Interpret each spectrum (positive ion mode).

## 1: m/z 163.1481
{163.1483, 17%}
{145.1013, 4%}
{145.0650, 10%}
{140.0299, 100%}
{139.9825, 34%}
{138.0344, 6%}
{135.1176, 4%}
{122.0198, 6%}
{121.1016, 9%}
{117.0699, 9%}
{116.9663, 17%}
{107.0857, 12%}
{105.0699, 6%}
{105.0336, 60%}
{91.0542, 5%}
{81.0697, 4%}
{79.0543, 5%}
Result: Composition C12H19+; not identified further. This scan alone may not settle the call. Much of the strong signal is not assigned to this ion. RT = 7.5 min

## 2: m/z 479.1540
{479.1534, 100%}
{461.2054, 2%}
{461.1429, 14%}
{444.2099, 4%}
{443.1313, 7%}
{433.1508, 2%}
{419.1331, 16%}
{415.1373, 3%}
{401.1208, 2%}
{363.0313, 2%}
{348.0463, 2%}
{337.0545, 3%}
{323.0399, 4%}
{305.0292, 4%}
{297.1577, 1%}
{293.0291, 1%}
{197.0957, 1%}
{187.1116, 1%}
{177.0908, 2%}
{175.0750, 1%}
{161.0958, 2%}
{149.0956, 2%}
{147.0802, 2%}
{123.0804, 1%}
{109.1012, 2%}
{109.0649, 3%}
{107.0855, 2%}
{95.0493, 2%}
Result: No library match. Tentative formulas, best first: C21H28NaO11+ (score 0.38, explains 82%); C22H24N4NaO7+ (score 0.11, explains 83%). Mass differences fit H2O to 461.1429, C2H4O2 to 419.1331, CH2O2 + H2O to 415.1373. Fragments with one fitting formula: 123.0804 C8H11O+, 109.1012 C8H13+, 109.0649 C7H9O+, 107.0855 C8H11+, 95.0493 C6H7O+. RT = 7.5 min

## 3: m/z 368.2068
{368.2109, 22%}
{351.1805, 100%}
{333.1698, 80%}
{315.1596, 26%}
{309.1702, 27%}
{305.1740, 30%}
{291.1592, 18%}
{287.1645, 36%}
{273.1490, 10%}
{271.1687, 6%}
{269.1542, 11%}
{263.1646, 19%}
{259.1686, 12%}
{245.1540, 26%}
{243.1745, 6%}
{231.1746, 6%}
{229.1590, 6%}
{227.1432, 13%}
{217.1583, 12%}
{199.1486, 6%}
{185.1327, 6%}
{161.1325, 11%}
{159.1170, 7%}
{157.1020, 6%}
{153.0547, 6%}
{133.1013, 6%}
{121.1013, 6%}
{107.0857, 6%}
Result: C19H30NO6+; most likely C19H26O6 as [M+NH4]+. No structure assigned. This scan alone may not settle the call. (p = 0.92). RT = 7.6 min.
Fragment ions: m/z 107.0857 C8H11+; m/z 121.1013 C9H13+; m/z 133.1013 C10H13+; m/z 153.0547 C8H9O3+; m/z 157.1020 C12H13+; m/z 159.1170 C12H15+; m/z 161.1325 C12H17+; m/z 185.1327 C14H17+ (loss of C5H13NO6); m/z 199.1486 C15H19+ (loss of C4H11NO6); m/z 217.1583 C15H21O+ (loss of C4H9NO5); m/z 227.1432 C16H19O+ (loss of C3H11NO5); m/z 229.1590 C16H21O+ (loss of C3H9NO5); m/z 231.1746 C16H23O+ (loss of C3H7NO5); m/z 243.1745 C17H23O+ (loss of C2H7NO5); m/z 245.1540 C16H21O2+ (loss of C3H9NO4); m/z 259.1686 C17H23O2+ (loss of C2H7NO4); m/z 263.1646 C16H23O3+ (loss of C3H7NO3); m/z 269.1542 C18H21O2+ (loss of CH9NO4); m/z 271.1687 C18H23O2+ (loss of CH7NO4); m/z 273.1490 C17H21O3+ (loss of C2H9NO3); m/z 287.1645 C18H23O3+ (loss of CH7NO3); m/z 291.1592 C17H23O4+ (loss of C2H7NO2); m/z 305.1740 C18H25O4+ (loss of CH5NO2); m/z 309.1702 C17H25O5+ (loss of C2H5NO); m/z 315.1596 C19H23O4+ (loss of 2 H2O + NH3); m/z 333.1698 C19H25O5+ (loss of H2O + NH3); m/z 351.1805 C19H27O6+ (loss of NH3); m/z 368.2109 C19H30NO6+ precursor

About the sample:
Source given for the study: environmental samples
Instrument: Q Exactive
Sample: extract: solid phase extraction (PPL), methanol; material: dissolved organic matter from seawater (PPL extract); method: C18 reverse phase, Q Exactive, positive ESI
Project: Lab ETNP 2017 and 2018
Keywords: DOM, marine metabolomes
Accession: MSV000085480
